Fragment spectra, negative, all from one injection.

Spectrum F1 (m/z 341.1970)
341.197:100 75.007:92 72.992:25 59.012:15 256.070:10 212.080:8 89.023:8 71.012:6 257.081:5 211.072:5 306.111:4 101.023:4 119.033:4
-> C18H29O6-; most likely C18H30O6 as [M-H]-. No structure assigned. Collision energy 27.5.

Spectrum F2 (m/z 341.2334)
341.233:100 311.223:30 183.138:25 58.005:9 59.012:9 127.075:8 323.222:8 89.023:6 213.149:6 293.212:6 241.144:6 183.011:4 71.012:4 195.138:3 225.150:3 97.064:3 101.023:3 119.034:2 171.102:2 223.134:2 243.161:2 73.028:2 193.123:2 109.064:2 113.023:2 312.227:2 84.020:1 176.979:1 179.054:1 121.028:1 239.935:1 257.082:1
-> C19H33O5-; most likely C19H34O5 as [M-H]-. No structure assigned. Collision energy 27.5.

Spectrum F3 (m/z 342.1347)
342.135:100[precursor] 324.124:35[C19H18NO4- (H2O lost)] 280.134:33[C18H18NO2- (CH2O3 lost)] 106.041:26 298.145:21[C18H20NO3- (CO2 lost)] 174.091:21 254.155:7[C17H20NO- (C2O4 lost)] 212.108:4 108.020:4 148.112:4 59.012:3 252.139:2[C17H18NO- (C2H2O4 lost)] 281.138:2 325.127:2 138.031:2 85.028:1 146.060:1 299.146:1
-> C19H20NO5-; most likely C19H21NO5 as [M-H]-. No structure assigned. Collision energy 27.5.

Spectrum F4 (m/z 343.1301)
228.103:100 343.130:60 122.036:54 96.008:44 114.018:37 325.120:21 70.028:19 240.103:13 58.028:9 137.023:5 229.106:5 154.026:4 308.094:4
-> The ion is C18H19N2O5-. Collision energy 27.5.

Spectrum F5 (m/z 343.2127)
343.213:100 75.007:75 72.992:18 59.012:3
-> C18H31O6-; most likely C18H32O6 as [M-H]-. No structure assigned. Collision energy 27.5.

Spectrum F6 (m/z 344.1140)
344.114:100[precursor] 270.114:97[C16H16NO3- (C2H2O3 lost)] 146.060:35 158.060:34 106.041:31 238.123:25[C16H16NO-] 300.124:22[C17H18NO4- (CO2 lost)] 120.080:17 226.123:15 132.081:12 282.114:9[C17H16NO3- (CH2O3 lost)] 314.104:9[C17H16NO5- (CH2O lost)] 252.103:7[C16H14NO2- (C2H4O4 lost)] 264.103:6[C17H14NO2- (CH4O4 lost)] 256.098:6[C15H14NO3- (C3H4O3 lost)] 108.020:5 271.117:5 256.134:4[C16H18NO2- (C2O4 lost)] 148.076:4
-> C18H18NO6-; most likely C18H19NO6 as [M-H]-. No structure assigned. Collision energy 27.5.
Candidates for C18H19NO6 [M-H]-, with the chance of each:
Physarorubinic acid A, CN1C(=O)C(=C(O)C=CC=CC=CC=CC=CC(=O)O)C(=O)C1CO (21%)
CN1C(=O)C(C(=O)C=CC=CC=CC=CC=CC(=O)O)C(=O)C1CO (6%)
none of these (73%)

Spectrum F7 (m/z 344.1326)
344.133:100[precursor] 238.123:32[C16H16NO-] 252.139:27[C17H18NO- (C2H4O2S lost)] 296.129:26[C18H18NO3- (CH4S lost)] 106.041:15 250.124:6[C17H16NO- (C2H6O2S lost)] 132.081:5 300.143:4[C18H22NOS- (CO2 lost)] 146.096:4 108.020:3 194.100:3 190.086:2 160.076:2 253.143:2 308.194:1
-> Tentative composition C19H22NO3S-. Collision energy 27.5.

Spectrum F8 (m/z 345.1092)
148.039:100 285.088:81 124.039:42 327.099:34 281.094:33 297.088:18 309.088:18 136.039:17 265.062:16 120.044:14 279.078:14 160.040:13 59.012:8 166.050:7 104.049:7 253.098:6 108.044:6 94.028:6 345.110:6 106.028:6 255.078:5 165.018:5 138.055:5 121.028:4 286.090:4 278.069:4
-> Tentative composition C17H17N2O6-. Collision energy 27.5.

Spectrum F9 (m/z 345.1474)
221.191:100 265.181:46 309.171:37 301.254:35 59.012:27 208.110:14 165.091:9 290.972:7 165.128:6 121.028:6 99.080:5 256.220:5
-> Tentative composition C17H26ClO5-. Collision energy 27.5.

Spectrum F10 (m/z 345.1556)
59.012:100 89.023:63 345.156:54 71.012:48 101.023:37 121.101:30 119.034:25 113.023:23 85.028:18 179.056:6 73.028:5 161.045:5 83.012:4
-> Tentative composition C16H25O8-. This spectrum alone may not be enough to confirm it. Collision energy 27.5.

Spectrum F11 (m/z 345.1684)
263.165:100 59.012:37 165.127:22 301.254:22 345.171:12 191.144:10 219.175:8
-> No confident match or formula. Collision energy 27.5.

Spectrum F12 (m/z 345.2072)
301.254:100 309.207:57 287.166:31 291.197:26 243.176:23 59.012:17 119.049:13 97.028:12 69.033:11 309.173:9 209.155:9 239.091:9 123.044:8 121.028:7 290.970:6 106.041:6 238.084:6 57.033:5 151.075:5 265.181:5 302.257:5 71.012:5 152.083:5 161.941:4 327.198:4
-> The ion is C21H29O4-. Collision energy 27.5.

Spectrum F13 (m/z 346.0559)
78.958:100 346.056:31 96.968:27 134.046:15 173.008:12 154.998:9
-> Likely adenosine 5'-monophosphate, Nc1ncnc2c1ncn2C1OC(COP(=O)(O)O)C(O)C1O (C10H14N5O7P, [M-H]-). Collision energy 27.5.

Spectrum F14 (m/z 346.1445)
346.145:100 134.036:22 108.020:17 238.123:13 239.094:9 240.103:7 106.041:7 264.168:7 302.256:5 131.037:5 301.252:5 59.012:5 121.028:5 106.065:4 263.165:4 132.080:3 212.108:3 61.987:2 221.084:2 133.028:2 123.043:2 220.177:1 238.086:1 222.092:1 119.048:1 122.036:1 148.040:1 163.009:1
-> Tentative composition C22H20NO3-. Collision energy 27.5.

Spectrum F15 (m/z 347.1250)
259.109:100[C14H15N2O3- (C3H4O3 lost)] 285.125:29[C16H17N2O3- (CH2O3 lost)] 96.968:20 241.098:15 96.959:10 78.958:8 249.124:8 199.087:8 146.060:7 195.053:6 59.012:6 267.113:5 124.039:5 260.112:5 217.097:4 162.056:4[C9H8NO2-] 144.045:4
-> Tentative composition C17H19N2O6-. Collision energy 27.5.

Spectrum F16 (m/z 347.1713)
259.119:100[C12H19O6- (C4H8O2 lost)] 347.171:47[precursor] 215.128:35 197.118:28 115.075:25 277.129:23[C12H21O7- (C4H6O lost)] 87.044:16 169.122:12 97.065:9 231.123:9 213.112:9 241.108:8[C12H17O5-] 71.049:7 59.012:5 85.064:5 151.112:5 260.123:5
-> C16H27O8-; most likely C16H28O8 as [M-H]-. No structure assigned. Collision energy 27.5.

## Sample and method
Study organism: Marchantia polymorpha
Acquired on: Q Exactive
Title: Reference metabolome of Marchantia polymorpha, several tissues, redundant spectra removed
